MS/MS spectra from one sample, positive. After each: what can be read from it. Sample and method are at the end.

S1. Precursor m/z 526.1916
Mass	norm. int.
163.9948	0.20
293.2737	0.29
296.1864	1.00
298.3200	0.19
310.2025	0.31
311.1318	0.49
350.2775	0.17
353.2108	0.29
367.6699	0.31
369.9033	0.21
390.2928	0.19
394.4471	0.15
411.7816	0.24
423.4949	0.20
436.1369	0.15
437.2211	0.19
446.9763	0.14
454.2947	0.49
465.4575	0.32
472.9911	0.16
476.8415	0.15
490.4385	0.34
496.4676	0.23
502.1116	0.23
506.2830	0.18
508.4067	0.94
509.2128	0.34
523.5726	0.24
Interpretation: Best ion formula, uncertain: C24H32NO12+. Some main peaks are unassigned, so the spectrum may be mixed. The spectrum may be mixed. Observed at 4565 s. CE 35.

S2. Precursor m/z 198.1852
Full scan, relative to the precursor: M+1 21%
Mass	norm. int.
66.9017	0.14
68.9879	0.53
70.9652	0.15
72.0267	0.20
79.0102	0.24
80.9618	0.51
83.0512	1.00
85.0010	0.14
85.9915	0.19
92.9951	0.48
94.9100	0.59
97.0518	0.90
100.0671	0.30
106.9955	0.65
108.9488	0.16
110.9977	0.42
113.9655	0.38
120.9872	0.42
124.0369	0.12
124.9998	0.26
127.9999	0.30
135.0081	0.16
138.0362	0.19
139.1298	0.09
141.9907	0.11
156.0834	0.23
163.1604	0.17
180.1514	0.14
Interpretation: Best ion formula, uncertain: C12H24NO+. Some main peaks are unassigned, so the spectrum may be mixed. Observed at 4570 s. CE 35.

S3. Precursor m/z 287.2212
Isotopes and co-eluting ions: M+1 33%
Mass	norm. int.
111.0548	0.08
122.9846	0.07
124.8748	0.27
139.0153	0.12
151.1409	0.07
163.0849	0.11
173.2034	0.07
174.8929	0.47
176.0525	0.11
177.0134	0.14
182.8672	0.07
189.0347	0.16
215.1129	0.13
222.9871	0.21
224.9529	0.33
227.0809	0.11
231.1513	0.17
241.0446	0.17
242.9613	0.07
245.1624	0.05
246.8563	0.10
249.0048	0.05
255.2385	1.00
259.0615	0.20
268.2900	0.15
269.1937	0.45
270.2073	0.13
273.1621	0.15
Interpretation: Best ion formula, uncertain: C16H31O4+. This scan alone may not settle the call. Some main peaks are unassigned, so the spectrum may be mixed. Observed at 4597 s. CE 35.

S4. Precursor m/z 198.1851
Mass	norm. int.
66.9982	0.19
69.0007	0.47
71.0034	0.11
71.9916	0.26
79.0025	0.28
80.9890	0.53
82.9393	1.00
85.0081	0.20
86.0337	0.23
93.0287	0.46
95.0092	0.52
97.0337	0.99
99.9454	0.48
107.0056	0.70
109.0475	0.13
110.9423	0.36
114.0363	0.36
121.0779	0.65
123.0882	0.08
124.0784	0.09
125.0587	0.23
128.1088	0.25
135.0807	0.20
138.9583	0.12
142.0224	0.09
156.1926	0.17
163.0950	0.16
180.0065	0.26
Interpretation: Best ion formula, uncertain: C12H24NO+. Some main peaks are unassigned, so the spectrum may be mixed. The spectrum may be mixed. Observed at 4598 s. CE 35.

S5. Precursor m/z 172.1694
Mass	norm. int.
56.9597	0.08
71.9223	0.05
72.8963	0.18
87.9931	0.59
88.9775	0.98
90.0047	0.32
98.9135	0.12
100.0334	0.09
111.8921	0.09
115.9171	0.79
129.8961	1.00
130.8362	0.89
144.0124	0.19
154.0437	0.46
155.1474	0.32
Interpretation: Best ion formula, uncertain: C10H22NO+. Some main peaks are unassigned, so the spectrum may be mixed. The spectrum may be mixed. Observed at 4616 s. CE 35.

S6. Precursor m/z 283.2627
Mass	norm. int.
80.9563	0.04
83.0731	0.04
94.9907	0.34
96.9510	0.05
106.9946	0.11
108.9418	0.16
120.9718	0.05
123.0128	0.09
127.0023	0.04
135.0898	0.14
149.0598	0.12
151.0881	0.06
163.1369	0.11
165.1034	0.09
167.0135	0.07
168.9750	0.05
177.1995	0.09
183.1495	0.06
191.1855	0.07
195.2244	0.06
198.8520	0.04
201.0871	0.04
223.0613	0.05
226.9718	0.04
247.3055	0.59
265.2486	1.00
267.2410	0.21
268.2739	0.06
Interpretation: Best ion formula, uncertain: C18H35O2+. Some main peaks are unassigned, so the spectrum may be mixed. The spectrum may be mixed. Observed at 4620 s. CE 35.

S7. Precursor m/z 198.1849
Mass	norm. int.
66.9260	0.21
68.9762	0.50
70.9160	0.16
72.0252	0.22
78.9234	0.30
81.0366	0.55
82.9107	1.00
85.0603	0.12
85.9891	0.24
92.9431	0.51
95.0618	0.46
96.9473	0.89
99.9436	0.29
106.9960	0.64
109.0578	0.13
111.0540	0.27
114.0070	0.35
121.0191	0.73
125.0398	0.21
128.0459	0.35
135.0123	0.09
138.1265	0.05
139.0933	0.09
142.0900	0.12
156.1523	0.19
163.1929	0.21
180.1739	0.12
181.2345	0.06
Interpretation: Best ion formula, uncertain: C12H24NO+. Some main peaks are unassigned, so the spectrum may be mixed. Observed at 4623 s. CE 35.

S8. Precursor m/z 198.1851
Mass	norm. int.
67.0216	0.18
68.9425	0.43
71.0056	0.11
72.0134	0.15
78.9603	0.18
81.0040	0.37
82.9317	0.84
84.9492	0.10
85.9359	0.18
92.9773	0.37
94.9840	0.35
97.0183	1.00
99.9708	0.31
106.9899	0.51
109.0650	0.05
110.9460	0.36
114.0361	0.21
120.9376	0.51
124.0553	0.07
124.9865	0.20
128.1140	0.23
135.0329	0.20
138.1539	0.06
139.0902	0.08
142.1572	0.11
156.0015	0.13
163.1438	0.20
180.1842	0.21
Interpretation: Best ion formula, uncertain: C12H24NO+. Some main peaks are unassigned, so the spectrum may be mixed. Observed at 4625 s. CE 35.

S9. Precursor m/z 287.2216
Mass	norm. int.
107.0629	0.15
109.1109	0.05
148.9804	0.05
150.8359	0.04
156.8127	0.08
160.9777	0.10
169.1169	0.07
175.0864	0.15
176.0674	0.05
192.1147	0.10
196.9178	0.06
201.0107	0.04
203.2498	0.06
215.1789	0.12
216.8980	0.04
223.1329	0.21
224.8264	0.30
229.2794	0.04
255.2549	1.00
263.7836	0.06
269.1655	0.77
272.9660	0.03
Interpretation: Best ion formula, uncertain: C16H31O4+. Some main peaks are unassigned, so the spectrum may be mixed. Observed at 4631 s. CE 35.

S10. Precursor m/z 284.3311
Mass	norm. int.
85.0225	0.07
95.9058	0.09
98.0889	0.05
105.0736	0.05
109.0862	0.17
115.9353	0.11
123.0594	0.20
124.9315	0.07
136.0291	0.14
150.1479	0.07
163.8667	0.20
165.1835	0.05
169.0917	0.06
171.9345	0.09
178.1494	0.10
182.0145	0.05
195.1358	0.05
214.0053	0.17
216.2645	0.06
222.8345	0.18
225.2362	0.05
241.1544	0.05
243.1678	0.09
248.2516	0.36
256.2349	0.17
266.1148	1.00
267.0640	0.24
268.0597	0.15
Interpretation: Best ion formula, uncertain: C19H42N+. Some main peaks are unassigned, so the spectrum may be mixed. Observed at 4634 s. CE 35.

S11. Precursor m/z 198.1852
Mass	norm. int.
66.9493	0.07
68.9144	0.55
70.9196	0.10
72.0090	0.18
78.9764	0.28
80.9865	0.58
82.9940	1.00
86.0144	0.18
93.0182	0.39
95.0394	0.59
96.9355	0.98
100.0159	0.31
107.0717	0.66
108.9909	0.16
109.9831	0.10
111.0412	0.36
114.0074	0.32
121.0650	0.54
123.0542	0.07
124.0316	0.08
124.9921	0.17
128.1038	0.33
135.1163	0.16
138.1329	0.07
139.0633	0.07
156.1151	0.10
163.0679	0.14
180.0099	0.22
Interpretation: Best ion formula, uncertain: C12H24NO+. Some main peaks are unassigned, so the spectrum may be mixed. Observed at 4645 s. CE 35.

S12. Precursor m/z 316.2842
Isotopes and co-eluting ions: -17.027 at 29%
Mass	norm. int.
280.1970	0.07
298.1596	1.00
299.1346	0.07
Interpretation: Best ion formula, uncertain: C18H38NO3+. Some main peaks are unassigned, so the spectrum may be mixed. Observed at 4647 s. CE 35.

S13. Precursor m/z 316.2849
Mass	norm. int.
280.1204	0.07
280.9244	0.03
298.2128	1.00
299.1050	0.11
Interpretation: Best ion formula, uncertain: C18H38NO3+. Some main peaks are unassigned, so the spectrum may be mixed. Observed at 4649 s. CE 35.

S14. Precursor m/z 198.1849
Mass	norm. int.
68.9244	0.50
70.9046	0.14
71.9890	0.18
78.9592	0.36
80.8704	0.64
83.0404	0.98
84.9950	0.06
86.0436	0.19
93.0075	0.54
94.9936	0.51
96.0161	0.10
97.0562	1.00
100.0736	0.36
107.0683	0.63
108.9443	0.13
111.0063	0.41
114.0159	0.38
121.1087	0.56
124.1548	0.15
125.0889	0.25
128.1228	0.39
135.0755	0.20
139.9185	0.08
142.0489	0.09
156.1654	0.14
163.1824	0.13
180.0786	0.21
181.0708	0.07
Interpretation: Best ion formula, uncertain: C12H24NO+. Some main peaks are unassigned, so the spectrum may be mixed. Observed at 4651 s. CE 35.

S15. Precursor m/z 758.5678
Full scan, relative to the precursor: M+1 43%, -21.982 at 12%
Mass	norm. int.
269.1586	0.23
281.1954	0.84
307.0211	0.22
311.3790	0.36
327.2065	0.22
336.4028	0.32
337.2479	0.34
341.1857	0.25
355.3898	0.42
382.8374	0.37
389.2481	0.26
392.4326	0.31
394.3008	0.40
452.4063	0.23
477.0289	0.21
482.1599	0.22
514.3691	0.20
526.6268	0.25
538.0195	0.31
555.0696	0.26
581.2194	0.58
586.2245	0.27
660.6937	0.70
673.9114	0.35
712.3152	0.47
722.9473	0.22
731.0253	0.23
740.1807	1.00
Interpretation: Best ion formula, uncertain: C42H81NO8P+. This scan alone may not settle the call. Some main peaks are unassigned, so the spectrum may be mixed. Observed at 4669 s. CE 35.

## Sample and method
MS platform: LTQ-FT (Thermo Fisher Scientific)
Sample: blank injection
Dataset: LC-MS analysis of parsley
Repository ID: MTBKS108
